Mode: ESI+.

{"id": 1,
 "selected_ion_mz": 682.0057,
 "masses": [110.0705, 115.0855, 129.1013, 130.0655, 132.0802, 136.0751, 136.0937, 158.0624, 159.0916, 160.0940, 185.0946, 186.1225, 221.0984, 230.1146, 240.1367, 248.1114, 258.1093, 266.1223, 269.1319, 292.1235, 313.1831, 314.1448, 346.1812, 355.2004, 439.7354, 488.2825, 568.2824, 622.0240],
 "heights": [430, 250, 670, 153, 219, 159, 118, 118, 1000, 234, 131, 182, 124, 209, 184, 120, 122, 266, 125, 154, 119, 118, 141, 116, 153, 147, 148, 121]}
Fragments with one fitting formula: 132.0802 C9H10N+, 130.0655 C9H8N+, 115.0855 C5H11N2O+. No formula scored well. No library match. tR 222 s.

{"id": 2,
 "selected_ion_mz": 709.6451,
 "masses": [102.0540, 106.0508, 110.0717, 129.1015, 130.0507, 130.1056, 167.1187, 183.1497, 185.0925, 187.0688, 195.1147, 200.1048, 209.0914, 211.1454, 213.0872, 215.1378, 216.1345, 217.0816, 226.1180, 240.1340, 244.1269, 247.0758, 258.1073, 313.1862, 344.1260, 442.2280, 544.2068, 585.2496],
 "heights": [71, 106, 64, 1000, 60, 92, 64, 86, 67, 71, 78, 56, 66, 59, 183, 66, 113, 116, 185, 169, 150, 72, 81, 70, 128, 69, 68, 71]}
Fragments with one fitting formula: 167.1187 C9H15N2O+, 102.0540 C4H8NO2+. No formula scored well. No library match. tR 222 s.

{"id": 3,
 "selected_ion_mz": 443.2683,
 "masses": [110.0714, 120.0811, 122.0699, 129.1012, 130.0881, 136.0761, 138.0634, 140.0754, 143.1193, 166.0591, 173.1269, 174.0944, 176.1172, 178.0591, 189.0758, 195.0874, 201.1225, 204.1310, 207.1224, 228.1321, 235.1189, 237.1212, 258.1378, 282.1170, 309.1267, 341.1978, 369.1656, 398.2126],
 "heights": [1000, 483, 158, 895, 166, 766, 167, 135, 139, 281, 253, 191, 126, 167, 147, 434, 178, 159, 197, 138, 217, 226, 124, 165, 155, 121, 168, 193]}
Losses from the precursor: C2H7N to 398.2126. Fragments with one fitting formula: 136.0761 C8H10NO+. No formula scored well. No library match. tR 223 s.

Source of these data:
Species: Homo sapiens
Acquired on: maXis
Method: aqueous extract, maXis
Material: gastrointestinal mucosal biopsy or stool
Project: Human dataset
